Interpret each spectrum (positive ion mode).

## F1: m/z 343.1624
95.016(52)
132.044(999) = C8H6NO+
133.048(89)
150.055(76) = C8H8NO2+
178.086(49) = C10H12NO2+
251.082(171)
297.123(159) = C17H17N2O3+
Best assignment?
Tentatively CCOC(=O)Nc1ccccc1Cc1ccccc1NC(=O)OCC or a related isomer (C19H22N2O4, [M+H]+). Likely class: Benzene and substituted derivatives. Confidence 0.52. Eluted at 573 s.
Chance of each structure for C19H22N2O4 [M+H]+: CCOC(=O)Nc1ccccc1Cc1ccccc1NC(=O)OCC 0.32; CCOC(=O)Nc1ccc(Cc2ccc(NC(=O)OCC)cc2)cc1 0.26; CCOC(=O)Nc1ccc(Cc2ccccc2NC(=O)OCC)cc1 0.06; not listed 0.36

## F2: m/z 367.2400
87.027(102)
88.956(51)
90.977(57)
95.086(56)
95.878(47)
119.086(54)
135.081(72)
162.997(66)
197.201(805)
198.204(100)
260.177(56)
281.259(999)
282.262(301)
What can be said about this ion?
No formula scored well. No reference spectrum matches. Eluted at 577 s.

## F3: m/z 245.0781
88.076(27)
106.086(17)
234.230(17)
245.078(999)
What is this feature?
Ion formula probably C12H14NaO4+. A better scan would help confirm this. Eluted at 531 s.

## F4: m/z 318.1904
113.060(999) = C6H9O2+
114.063(103)
Identity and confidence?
Likely formula C15H24O6 ([M+NH4]+, ion C15H28NO6+). A better scan would help confirm this. Confidence 0.80. Eluted at 556 s.
Chance of each structure for C15H24O6 [M+NH4]+: 2-[2-(2-prop-2-enoyloxypropoxy)propoxy]propyl prop-2-enoate, C=CC(=O)OCC(C)OCC(C)OCC(C)OC(=O)C=C 0.07; C=C(C)C(=O)OCCOCCCOCCOC(=O)C(=C)C 0.03; not listed 0.90

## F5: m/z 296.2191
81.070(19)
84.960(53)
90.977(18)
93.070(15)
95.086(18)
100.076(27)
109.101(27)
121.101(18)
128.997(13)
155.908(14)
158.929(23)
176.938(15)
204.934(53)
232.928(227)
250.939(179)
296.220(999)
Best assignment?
Likely inorganic or metal-containing ion. Confidence 0.80. Eluted at 561 s.

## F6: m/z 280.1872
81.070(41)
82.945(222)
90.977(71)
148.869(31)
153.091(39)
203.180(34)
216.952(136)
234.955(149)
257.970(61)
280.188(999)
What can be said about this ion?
Composition C14H27NNaO3+; not identified further. Another ion of the same compound would help confirm this. Eluted at 544 s.

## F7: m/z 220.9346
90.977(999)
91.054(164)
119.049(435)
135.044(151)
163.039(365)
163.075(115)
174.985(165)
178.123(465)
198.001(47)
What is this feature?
Likely inorganic or metal-containing ion. A better scan would help confirm this. Confidence 0.78. Eluted at 554 s.

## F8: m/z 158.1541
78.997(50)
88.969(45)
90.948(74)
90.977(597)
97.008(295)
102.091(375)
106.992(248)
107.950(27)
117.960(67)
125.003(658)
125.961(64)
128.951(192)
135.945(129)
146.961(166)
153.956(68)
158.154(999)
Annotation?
Likely formula C9H19NO ([M+H]+, ion C9H20NO+). Some main peaks are unassigned, so the spectrum may be mixed. Eluted at 560 s.

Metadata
Source given for the study: environmental samples
Instrument: Q Exactive
Preparation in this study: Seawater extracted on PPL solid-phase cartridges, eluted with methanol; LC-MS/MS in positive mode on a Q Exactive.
Method: positive mode
Extract: PPL solid-phase extraction
Material: seawater dissolved organic matter
Project: Marine DOM Hawaii K-Bay Survey
